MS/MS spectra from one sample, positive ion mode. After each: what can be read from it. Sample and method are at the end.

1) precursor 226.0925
152.0565 999 C5H6N5O+ (loss of C3H6O2)
135.0298 115 C5H3N4O+ (loss of C3H9NO2)
226.0964 113
153.0522 84
184.9752 70
207.0487 58
139.0862 40 C7H11N2O+ (loss of CHN3O2)
110.0315 35
99.1217 34
114.9717 34
[M+H]+ of C8H11N5O3; a weak lead is Acyclovir, Nc1nc(O)c2ncn(COCCO)c2n1 or something close to it. Likely class: Imidazopyrimidines. This scan alone may not settle the call. It comes off at 35 s.
Ranked candidates for C8H11N5O3 [M+H]+: Acyclovir, Nc1nc(O)c2ncn(COCCO)c2n1 31%; 2-amino-7-(2-hydroxyethoxymethyl)-1H-purin-6-one, Nc1nc2ncn(COCCO)c2c(=O)[nH]1 4%; not listed 65%

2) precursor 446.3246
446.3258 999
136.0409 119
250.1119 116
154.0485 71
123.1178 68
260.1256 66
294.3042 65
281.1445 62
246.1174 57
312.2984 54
Ion formula probably C27H44NO4+. This scan alone may not settle the call. It comes off at 481 s.

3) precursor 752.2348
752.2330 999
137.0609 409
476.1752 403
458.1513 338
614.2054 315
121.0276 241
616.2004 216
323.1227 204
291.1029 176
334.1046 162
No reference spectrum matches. No confident formula. It comes off at 281 s.

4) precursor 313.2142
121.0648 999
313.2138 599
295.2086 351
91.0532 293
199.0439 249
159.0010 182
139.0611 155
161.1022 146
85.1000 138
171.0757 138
Composition C21H29O2+; not identified further. This scan alone may not settle the call. It comes off at 316 s.

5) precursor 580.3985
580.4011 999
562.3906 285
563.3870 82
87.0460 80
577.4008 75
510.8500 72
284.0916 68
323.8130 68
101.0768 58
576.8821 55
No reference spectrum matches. Candidate ion formulas, none certain: C36H54NO5+ (25% of fragment height). It comes off at 607 s.

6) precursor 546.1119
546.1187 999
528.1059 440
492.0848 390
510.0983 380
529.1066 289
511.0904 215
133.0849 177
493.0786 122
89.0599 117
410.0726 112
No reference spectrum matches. No confident formula. Low-mass fragments fit 89.0599 C4H9O2+. Possible markers: 89.0599 (polyethylene glycol unit). It comes off at 271 s.

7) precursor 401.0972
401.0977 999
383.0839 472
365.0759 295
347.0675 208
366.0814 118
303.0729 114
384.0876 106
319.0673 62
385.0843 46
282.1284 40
Likely formula C19H16N2O8 ([M+H]+, ion C19H17N2O8+). It comes off at 137 s.

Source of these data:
Species: Homo sapiens
Instrument: maXis
Study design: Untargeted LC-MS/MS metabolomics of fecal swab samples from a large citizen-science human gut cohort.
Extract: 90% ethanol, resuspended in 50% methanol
Clinical group: unhealthy (not otherwise specified)
Material: feces
Data set: AmericanGut3K dataset
Tags: Fecal
